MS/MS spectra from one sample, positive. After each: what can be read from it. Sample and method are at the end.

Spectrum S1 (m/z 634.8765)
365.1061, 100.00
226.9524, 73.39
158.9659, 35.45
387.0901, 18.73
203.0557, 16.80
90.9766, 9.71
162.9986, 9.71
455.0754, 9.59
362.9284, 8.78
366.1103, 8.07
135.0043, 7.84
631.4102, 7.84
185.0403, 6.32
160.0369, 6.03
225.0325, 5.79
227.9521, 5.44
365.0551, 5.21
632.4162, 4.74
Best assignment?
Reads as inorganic or metal-containing ion. This scan alone may not settle the call. tR 11.5 min.

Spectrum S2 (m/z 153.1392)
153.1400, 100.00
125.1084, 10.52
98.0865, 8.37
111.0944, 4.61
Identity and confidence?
Composition C9H17N2+; not identified further. This scan alone may not settle the call. tR 12.0 min.

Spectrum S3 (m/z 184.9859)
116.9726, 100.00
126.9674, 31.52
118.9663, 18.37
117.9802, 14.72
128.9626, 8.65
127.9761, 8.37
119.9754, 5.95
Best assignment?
Reads as inorganic or metal-containing ion. tR 12.0 min.

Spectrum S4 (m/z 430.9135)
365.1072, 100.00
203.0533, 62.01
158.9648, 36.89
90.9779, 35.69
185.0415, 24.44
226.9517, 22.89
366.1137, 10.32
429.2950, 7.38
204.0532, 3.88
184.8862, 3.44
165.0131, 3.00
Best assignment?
Likely salt cluster ion: C6O6F9Na4+. tR 12.2 min.

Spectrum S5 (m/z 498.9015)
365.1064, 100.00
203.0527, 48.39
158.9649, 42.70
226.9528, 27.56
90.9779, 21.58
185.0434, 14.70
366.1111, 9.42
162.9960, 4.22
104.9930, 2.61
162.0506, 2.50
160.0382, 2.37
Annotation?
Reads as inorganic or metal-containing ion. This scan alone may not settle the call. tR 11.7 min.

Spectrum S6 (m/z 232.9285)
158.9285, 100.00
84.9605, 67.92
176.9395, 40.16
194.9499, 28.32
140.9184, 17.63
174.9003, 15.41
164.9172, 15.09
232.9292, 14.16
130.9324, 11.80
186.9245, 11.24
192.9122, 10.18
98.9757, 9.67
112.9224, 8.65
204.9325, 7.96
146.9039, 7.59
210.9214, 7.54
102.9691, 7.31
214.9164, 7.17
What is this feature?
Reads as inorganic or metal-containing ion. tR 12.4 min.

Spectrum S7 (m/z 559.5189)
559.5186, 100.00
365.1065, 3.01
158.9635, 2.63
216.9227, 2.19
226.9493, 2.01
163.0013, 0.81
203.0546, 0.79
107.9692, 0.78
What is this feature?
Composition C34H68N2NaO2+; not identified further. Another ion of the same compound would help confirm this. tR 11.8 min.

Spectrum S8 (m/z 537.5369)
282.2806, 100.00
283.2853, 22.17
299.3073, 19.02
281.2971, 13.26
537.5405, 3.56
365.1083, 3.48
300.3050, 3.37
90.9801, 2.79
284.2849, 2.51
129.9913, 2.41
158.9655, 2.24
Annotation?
[M+H]+ of C34H68N2O2; a weak lead is N-[2-(hexadecanoylamino)ethyl]hexadecanamide, CCCCCCCCCCCCCCCC(=O)NCCNC(=O)CCCCCCCCCCCCCCC or something close to it. tR 11.8 min.
Peaks: 281.2971 C18H37N2+ | 282.2806 C18H36NO+ | 299.3073 C18H39N2O+ | 537.5405 C34H69N2O2+ precursor
Possible structures for C34H68N2O2 [M+H]+ (probability): N-[2-(hexadecanoylamino)ethyl]hexadecanamide, CCCCCCCCCCCCCCCC(=O)NCCNC(=O)CCCCCCCCCCCCCCC 0.68 | something else 0.32

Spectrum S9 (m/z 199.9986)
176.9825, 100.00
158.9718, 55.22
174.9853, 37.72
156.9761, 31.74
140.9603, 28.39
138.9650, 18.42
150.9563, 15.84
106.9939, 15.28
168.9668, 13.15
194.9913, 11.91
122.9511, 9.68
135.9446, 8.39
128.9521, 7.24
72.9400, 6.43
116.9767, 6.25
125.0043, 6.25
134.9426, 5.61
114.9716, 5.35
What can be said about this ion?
Reads as inorganic or metal-containing ion. tR 12.5 min.

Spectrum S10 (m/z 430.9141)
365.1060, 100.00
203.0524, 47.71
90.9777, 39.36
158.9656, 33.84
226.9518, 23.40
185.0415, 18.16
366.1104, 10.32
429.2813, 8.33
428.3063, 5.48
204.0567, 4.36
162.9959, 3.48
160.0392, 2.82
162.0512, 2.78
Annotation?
Likely salt cluster ion: C6O6F9Na4+. tR 11.6 min.

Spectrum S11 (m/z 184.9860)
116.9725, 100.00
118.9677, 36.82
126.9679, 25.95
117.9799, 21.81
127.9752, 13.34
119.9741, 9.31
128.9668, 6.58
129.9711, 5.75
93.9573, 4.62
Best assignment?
Reads as inorganic or metal-containing ion. tR 11.5 min.

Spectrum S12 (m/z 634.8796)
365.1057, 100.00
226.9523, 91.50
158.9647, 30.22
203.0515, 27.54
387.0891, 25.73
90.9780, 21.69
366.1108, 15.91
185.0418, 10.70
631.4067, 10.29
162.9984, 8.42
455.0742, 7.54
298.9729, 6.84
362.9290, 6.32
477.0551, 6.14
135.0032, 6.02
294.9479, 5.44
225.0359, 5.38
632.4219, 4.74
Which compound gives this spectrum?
Reads as inorganic or metal-containing ion. This scan alone may not settle the call. tR 12.1 min.

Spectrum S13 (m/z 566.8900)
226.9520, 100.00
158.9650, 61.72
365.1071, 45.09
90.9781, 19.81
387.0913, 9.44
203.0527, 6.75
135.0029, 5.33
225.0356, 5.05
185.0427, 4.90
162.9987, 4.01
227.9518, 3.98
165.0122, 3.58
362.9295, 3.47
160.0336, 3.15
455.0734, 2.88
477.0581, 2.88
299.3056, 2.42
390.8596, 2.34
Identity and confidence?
Likely salt cluster ion: C8O8F12Na5+. This scan alone may not settle the call. tR 12.2 min.

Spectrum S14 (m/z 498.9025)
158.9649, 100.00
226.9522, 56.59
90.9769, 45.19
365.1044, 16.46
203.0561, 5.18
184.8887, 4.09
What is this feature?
Likely salt cluster ion: C7H3O10F6Na6+. tR 12.3 min.

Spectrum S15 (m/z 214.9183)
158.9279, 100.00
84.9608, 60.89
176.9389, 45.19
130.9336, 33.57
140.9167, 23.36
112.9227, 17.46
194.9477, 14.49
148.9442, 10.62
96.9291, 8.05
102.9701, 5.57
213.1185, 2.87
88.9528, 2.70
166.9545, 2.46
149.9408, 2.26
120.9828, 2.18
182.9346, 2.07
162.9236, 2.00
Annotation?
Reads as inorganic or metal-containing ion. tR 12.4 min.

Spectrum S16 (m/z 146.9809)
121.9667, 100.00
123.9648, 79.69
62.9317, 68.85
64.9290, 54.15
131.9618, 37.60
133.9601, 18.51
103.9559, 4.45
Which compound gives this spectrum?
Reads as inorganic or metal-containing ion. tR 12.2 min.

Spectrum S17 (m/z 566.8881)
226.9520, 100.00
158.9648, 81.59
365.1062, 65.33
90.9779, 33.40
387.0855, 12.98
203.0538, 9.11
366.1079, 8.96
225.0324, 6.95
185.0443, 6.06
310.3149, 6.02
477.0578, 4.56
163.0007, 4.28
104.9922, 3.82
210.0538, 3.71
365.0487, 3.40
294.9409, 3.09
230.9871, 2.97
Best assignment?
Likely salt cluster ion: C8O8F12Na5+. This scan alone may not settle the call. tR 11.7 min.

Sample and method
Species: Mus musculus
Acquired on: maXis
Preparation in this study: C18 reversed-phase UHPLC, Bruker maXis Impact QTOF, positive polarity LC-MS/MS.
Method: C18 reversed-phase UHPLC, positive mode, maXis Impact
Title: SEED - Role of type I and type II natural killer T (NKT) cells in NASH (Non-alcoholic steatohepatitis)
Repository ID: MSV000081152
